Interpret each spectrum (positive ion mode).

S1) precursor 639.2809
major (over 10%):
639.283 [C36H39N4O7+ (precursor)] / 565.243 [C33H33N4O5+ loss of C3H6O2] / 593.190 / 584.220 / 625.220 / 503.235 [C33H31N2O3+ loss of C3H8N2O4] / 537.204 [C32H29N2O6+ loss of C4H10N2O] / 597.223 / 637.258 / 465.229
Result: Ion C36H39N4O7+, likely [M+H]+ of C36H38N4O7; structure open. A better scan would help confirm this. Estimated probability 0.78. Retention 544 s.

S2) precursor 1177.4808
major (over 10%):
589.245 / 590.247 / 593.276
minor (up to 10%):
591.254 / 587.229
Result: Best ion formula, uncertain: C70H65N8O10+. This ion alone may not settle the call. Much of the strong signal is not assigned to this ion. Retention 526 s.

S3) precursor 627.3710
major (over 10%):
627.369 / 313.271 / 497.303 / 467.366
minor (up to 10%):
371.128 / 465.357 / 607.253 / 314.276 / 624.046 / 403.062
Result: Not annotated. Retention 417 s.

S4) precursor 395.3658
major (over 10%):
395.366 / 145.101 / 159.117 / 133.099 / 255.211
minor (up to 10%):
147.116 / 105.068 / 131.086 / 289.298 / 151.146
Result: Best ion formula, uncertain: C29H47+. A better scan would help confirm this. Retention 490 s.

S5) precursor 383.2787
major (over 10%):
271.155 [C14H23O5+ loss of C8H16] / 121.065 [C8H9O+] / 272.160 / 165.092 [C10H13O2+] / 277.217 [C18H29O2+ loss of C4H10O3] / 183.101 [C10H15O3+]
minor (up to 10%):
209.117 [C12H17O3+ loss of C10H22O2] / 133.088 / 227.126 / 150.066
Result: [M+H]+ of C22H38O5, probably Triton X-45(n=4), CC(C)(C)CC(C)(C)c1ccc(OCCOCCOCCOCCO)cc1. Class: Benzene and substituted derivatives. Estimated probability 0.72. Retention 332 s.
Chance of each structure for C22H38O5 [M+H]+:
- Triton X-45(n=4), CC(C)(C)CC(C)(C)c1ccc(OCCOCCOCCOCCO)cc1, p=0.72
- other, p=0.28

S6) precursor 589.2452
major (over 10%):
589.245 [C35H33N4O5+ (precursor)] / 533.255 [C33H33N4O3+ loss of C2O2] / 485.233 / 513.229 [C33H29N4O2+ loss of C2H4O3] / 486.241 / 529.222 [C33H29N4O3+ loss of C2H4O2] / 545.254 [C34H33N4O3+ loss of CO2]
minor (up to 10%):
457.237 / 505.222 [C31H29N4O3+ loss of C4H4O2] / 487.244
Result: [M+H]+ of C35H32N4O5, probably C=CC1=C(C)c2cc3[nH]c(cc4nc(c5c6[nH]c(cc1n2)c(C)c6C(=O)C5C(O)OC)C(C=CC(=O)O)=C4C)c(C)c3C=C. Estimated probability 0.71. Retention 526 s.
Chance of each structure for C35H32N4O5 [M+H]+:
- C=CC1=C(C)c2cc3[nH]c(cc4nc(c5c6[nH]c(cc1n2)c(C)c6C(=O)C5C(O)OC)C(C=CC(=O)O)=C4C)c(C)c3C=C, p=0.71
- other, p=0.29

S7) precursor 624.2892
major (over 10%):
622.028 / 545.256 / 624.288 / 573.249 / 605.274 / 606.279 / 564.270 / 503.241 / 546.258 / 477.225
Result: Neutral losses: H2O to 606.279, C2H4O2 to 564.270. Retention 557 s.

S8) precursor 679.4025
major (over 10%):
679.401 [C35H60NaO11+ (precursor)] / 557.382
minor (up to 10%):
497.356 / 558.383 / 617.402 [C34H58NaO8+ loss of CH2O3] / 618.406 [C34H59NaO8+•] / 399.255 / 575.393 / 417.262 / 515.371
Result: Ion C35H60NaO11+, likely [M+Na]+ of C35H60O11; structure open. Estimated probability 0.71. Retention 411 s.

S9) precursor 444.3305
major (over 10%):
315.180 [C16H27O6+ loss of C8H19N] / 427.305 [C24H43O6+ loss of NH3] / 428.308 / 316.182 / 444.334 [C24H46NO6+ (precursor)] / 277.214 / 165.091 [C10H13O2+] / 121.064 [C8H9O+] / 233.189 [C16H25O+] / 133.086
Result: [M+NH4]+ of C24H42O6, probably CC(C)(C)CC(C)(C)c1ccc(OCCOCCOCCOCCOCCO)cc1. Class: Benzene and substituted derivatives. Estimated probability 0.74. Retention 329 s.
Chance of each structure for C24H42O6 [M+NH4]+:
- CC(C)(C)CC(C)(C)c1ccc(OCCOCCOCCOCCOCCO)cc1, p=0.74
- CCCCCC(C)(C)c1ccc(OCCOCCOCCOCCOCCO)cc1, p=0.05
- other, p=0.21

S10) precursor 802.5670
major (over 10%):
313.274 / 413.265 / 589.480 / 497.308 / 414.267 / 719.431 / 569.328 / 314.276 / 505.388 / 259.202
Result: Not annotated. Retention 603 s.

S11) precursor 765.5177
major (over 10%):
313.274 [C19H37O3+] / 603.459 [C37H63O6+ loss of C6H10O5] / 585.450 [C37H61O5+ loss of C6H12O6] / 586.455 [C37H62O5+•] / 197.152 / 314.275 / 505.392 / 145.102 [C11H13+] / 349.235 [C21H33O4+] / 587.464 [C37H63O5+ loss of C6H10O6]
Result: Best ion formula, uncertain: C43H73O11+. Estimated probability 0.52. Retention 603 s.

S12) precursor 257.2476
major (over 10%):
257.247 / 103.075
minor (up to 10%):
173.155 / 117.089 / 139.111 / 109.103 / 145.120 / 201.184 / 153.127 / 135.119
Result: The ion is C16H33O2+. A better scan would help confirm this. Retention 520 s.

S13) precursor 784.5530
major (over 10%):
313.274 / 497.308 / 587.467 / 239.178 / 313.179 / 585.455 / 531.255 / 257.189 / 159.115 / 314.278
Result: Not annotated. Retention 587 s.

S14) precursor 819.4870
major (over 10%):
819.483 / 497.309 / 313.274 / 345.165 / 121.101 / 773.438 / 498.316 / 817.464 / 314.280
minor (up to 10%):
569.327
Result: By mass alone: 121.101 C9H13+. Retention 524 s.

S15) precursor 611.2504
major (over 10%):
611.250 [C34H35N4O7+ (precursor)] / 533.220 [C32H29N4O4+ loss of C2H6O3] / 552.234 / 534.220 [C29H32N3O7+ loss of C5H3N] / 593.239 [C34H33N4O6+ loss of H2O]
minor (up to 10%):
523.229 / 506.228 [C28H32N3O6+ loss of C6H3NO] / 505.225 / 479.206 / 519.199 [C28H29N3O7+•]
Result: Best ion formula, uncertain: C34H35N4O7+. Estimated probability 0.55. Retention 406 s.
Chance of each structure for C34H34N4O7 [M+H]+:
- CCC1=C(C)c2cc3nc(cc4[nH]c(c5c6[nH]c(cc1n2)c(C)c6C(=O)OC5=O)C(CCC(=O)OC)C4(C)O)C(C)=C3C(C)=O, p=0.29
- other, p=0.71

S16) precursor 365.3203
major (over 10%):
365.321 [C27H41+ (precursor)] / 157.100 [C12H13+] / 142.077 [C11H10+•] / 159.116 [C12H15+] / 158.104
minor (up to 10%):
155.087 / 325.209 / 197.131 [C15H17+ loss of C12H24] / 123.115 / 144.098
Result: Best ion formula, uncertain: C27H41+. Estimated probability 0.82. Retention 443 s.

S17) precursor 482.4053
major (over 10%):
283.176 [C12H27O7+ loss of C13H29N] / 284.177 / 482.405 [C25H56NO7+ (precursor)]
minor (up to 10%):
133.085 / 177.113 / 239.149 [C10H23O6+]
Result: Ion C25H56NO7+, likely [M+NH4]+ of C25H52O7; structure open. Estimated probability 0.87. Retention 425 s.
Chance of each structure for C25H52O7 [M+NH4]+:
- CCCCCCCCCCCCCOCCOCCOCCOCCOCCOCCO, p=0.24
- CCCCCCCCCCCC(C)OCCOCCOCCOCCOCCOCCO (in silico), p=0.08
- other, p=0.68

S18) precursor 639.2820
major (over 10%):
639.281 [C36H39N4O7+ (precursor)] / 565.244 [C33H33N4O5+ loss of C3H6O2] / 566.250 [C35H36NO6+ loss of CH3N3O] / 625.221 / 465.227 / 593.195 / 519.198 [C28H29N3O7+•] / 555.217 [C35H29N3O4+•] / 549.206 [C36H27N3O3+•] / 537.203 [C32H29N2O6+ loss of C4H10N2O]
Result: Ion C36H39N4O7+, likely [M+H]+ of C36H38N4O7; structure open. Estimated probability 0.81. Retention 543 s.

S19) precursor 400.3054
major (over 10%):
271.154 [C14H23O5+ loss of C8H19N] / 383.278 [C22H39O5+ loss of NH3] / 121.065 [C8H9O+] / 272.157
minor (up to 10%):
296.296 [C19H38NO+ loss of C3H4O4] / 165.091 [C10H13O2+] / 400.301 / 233.193 / 209.115 / 133.086
Result: [M+NH4]+ of C22H38O5; best candidate, uncertain: Triton X-45(n=4), CC(C)(C)CC(C)(C)c1ccc(OCCOCCOCCOCCO)cc1. Class: Benzene and substituted derivatives. Estimated probability 0.67. Retention 333 s.
Chance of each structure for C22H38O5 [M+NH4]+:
- Triton X-45(n=4), CC(C)(C)CC(C)(C)c1ccc(OCCOCCOCCOCCO)cc1, p=0.67
- CCCCCC(C)(C)c1ccc(OCCOCCOCCOCCO)cc1, p=0.03
- other, p=0.30

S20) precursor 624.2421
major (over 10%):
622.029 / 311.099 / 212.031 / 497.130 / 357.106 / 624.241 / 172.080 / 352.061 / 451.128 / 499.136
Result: Unassigned. Retention 392 s.

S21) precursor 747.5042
major (over 10%):
313.273 [C19H37O3+] / 587.466 [C37H63O5+ loss of C6H8O5] / 585.452 [C37H61O5+ loss of C6H10O5] / 257.190 [C18H25O+] / 747.507 [C43H71O10+ (precursor)] / 588.470 / 239.178 [C18H23+] / 401.285 [C29H37O+] / 314.278 / 331.228 [C21H31O3+]
Result: Best ion formula, uncertain: C43H71O10+. This ion alone may not settle the call. Estimated probability 0.58. Retention 580 s.

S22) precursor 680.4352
major (over 10%):
680.432 [C37H62NO10+ (precursor)] / 149.060 [C9H9O2+] / 105.032
minor (up to 10%):
165.089 / 233.188 / 159.118 [C12H15+] / 423.158
Result: [M+NH4]+ of C37H58O10; best candidate, uncertain: CCCCCCCCc1ccc(OCCOCCOCCOCCOCCOCCOCCOCCOC(=O)c2ccccc2)cc1. Estimated probability 0.66. Retention 478 s.
Chance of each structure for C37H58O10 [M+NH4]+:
- CCCCCCCCc1ccc(OCCOCCOCCOCCOCCOCCOCCOCCOC(=O)c2ccccc2)cc1, p=0.66
- other, p=0.34

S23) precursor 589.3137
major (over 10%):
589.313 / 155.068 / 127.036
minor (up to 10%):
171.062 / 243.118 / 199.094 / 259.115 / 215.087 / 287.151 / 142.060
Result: By mass alone: 142.060 C5H8N3O2+. Retention 354 s.

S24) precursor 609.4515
major (over 10%):
609.451 [C39H61O5+ (precursor)] / 333.244 [C21H33O3+] / 259.203 / 105.072 / 607.290 / 159.115 / 257.192 / 147.113
minor (up to 10%):
161.132 [C12H17+] / 145.101 [C11H13+]
Result: Best ion formula, uncertain: C39H61O5+. Retention 591 s.

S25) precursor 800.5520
major (over 10%):
313.273 [C19H37O3+] / 587.468 [C37H63O5+] / 314.275 / 545.419 [C34H57O5+] / 800.547 [C43H78NO12+ (precursor)] / 759.464 / 173.132 [C13H17+] / 257.189 [C18H25O+] / 331.224 / 497.308 [C27H45O8+]
Result: Ion C43H78NO12+, likely [M+NH4]+ of C43H74O12; structure open. This ion alone may not settle the call. Estimated probability 0.73. Retention 577 s.

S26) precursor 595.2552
major (over 10%):
595.255 [C34H35N4O6+ (precursor)] / 535.233 [C32H31N4O4+ loss of C2H4O2] / 536.239 [C32H32N4O4+•]
minor (up to 10%):
507.231 [C32H31N2O4+ loss of C2H4N2O2] / 567.263 [C33H35N4O5+ loss of CO] / 462.201 [C26H28N3O5+ loss of C8H7NO] / 434.205 [C25H28N3O4+ loss of C9H7NO2] / 433.200 / 508.244 / 313.273
Result: Best ion formula, uncertain: C34H35N4O6+. A better scan would help confirm this. Estimated probability 0.78. Retention 448 s.
Chance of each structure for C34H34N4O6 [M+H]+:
- C=CC1=C(C)C(=O)N2CCc3c([nH]c(C=c4[nH]c5c(c4CCC(=O)O)CCC4=C(CC)C(=O)N=C4C=5)c3CCC(=O)O)C=C12, p=0.07
- C=C(O)c1c(C)c2[nH]c1=CC1=C(C)C(=C(C)O)C(=N1)C=C1N=C(C=C3N=C(C=2)C(C)=C3CCC(=O)O)C(CCC(=O)O)=C1C, p=0.05
- other, p=0.88

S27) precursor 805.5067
major (over 10%):
805.506 [C43H74NaO12+ (precursor)] / 677.421 [C36H62NaO10+ loss of C7H12O2] / 497.306 [C25H46NaO8+] / 803.493 / 759.459 / 313.274 [C19H37O3+] / 678.426 / 343.135 [C14H24NaO8+] / 717.451 [C39H66NaO10+ loss of C4H8O2] / 760.466
Result: Ion C43H74NaO12+, likely [M+Na]+ of C43H74O12; structure open. Estimated probability 0.75. Retention 575 s.

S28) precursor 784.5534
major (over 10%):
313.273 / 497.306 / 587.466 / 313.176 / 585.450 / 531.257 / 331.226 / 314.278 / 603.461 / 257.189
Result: Unknown. Retention 589 s.

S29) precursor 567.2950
major (over 10%):
567.296 [C34H39N4O4+ (precursor)] / 421.238 [C28H29N4+ loss of C6H10O4] / 494.271 [C33H36NO3+ loss of CH3N3O] / 565.331 / 422.239 / 479.251
minor (up to 10%):
565.240 / 519.189 / 495.265 [C32H35N2O3+ loss of C2H4N2O] / 508.284
Result: Ion C34H39N4O4+, likely [M+H]+ of C34H38N4O4; structure open. Class: Tetrapyrroles and derivatives. A better scan would help confirm this. Estimated probability 0.81. Retention 399 s.

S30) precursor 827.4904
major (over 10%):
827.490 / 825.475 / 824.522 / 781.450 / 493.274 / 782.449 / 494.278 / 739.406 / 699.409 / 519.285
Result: Neutral losses: C2H6O to 781.450. Retention 523 s.

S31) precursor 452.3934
major (over 10%):
239.148 [C10H23O6+] / 240.150 / 133.085
minor (up to 10%):
435.364 / 177.110 / 221.136
Result: Tentatively CCCCCCCCCCCCCCOCCOCCOCCOCCOCCO or a related isomer (C24H50O6, [M+NH4]+). Class: Organooxygen compounds. Estimated probability 0.51. Retention 468 s.
Chance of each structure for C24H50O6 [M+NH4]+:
- CCCCCCCCCCCCCCOCCOCCOCCOCCOCCO, p=0.43
- CCCCCCCCCCCCC(C)OCCOCCOCCOCCOCCO (in silico), p=0.05
- other, p=0.52

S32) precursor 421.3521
major (over 10%):
239.148 [C10H23O6+ loss of C13H26] / 133.086 / 299.200 / 195.123 [C8H19O5+] / 240.148
minor (up to 10%):
241.155 / 161.131 / 177.110 / 151.096 [C6H15O4+] / 134.089
Result: Ion C23H49O6+, likely [M+H]+ of C23H48O6; structure open. Class: Organooxygen compounds. Estimated probability 0.87. Retention 428 s.
Chance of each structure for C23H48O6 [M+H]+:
- CCCCCCCCCCCC(C)OCCOCCOCCOCCOCCO (in silico), p=0.08
- 2-[2-[2-[2-(2-tridecoxyethoxy)ethoxy]ethoxy]ethoxy]ethanol, CCCCCCCCCCCCCOCCOCCOCCOCCOCCO, p=0.07
- CCCCCCCCCC(CCC)OCCOCCOCCOCCOCCO, p=0.04
- other, p=0.81

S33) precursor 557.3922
major (over 10%):
557.392 [C31H54N2NaO5+ (precursor)] / 220.092 / 525.366 [C30H50N2NaO4+ loss of CH4O] / 495.353 [C29H48N2NaO3+ loss of C2H6O2] / 527.381 [C30H52N2NaO4+ loss of CH2O] / 528.399
minor (up to 10%):
277.114 [C12H18N2NaO4+] / 528.365 [C30H51NNaO5+ loss of CH3N] / 152.069 [C6H11NNaO2+] / 526.368
Result: Ion C31H54N2NaO5+, likely [M+Na]+ of C31H54N2O5; structure open. Estimated probability 0.94. Retention 482 s.
Chance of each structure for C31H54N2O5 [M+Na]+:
- CCCCCCCCCC(C)=CC(CC=CCCC(=O)N(C)C(COC)C(=O)N1CCCC1C(C)=O)OC, p=0.33
- other, p=0.67

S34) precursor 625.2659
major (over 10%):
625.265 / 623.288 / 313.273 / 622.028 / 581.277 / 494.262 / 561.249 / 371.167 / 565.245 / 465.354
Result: Neutral losses: CO2 to 581.277, C2H4O2 to 565.245, CH2O2 + H2O to 561.249. Retention 470 s.

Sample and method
Organism: Cyanobacteria
Mass spectrometer: maXis
Study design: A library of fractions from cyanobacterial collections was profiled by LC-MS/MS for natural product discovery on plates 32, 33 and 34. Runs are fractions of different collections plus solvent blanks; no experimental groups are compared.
Title: Cyanobacteria Plate 32 33 34
Accession: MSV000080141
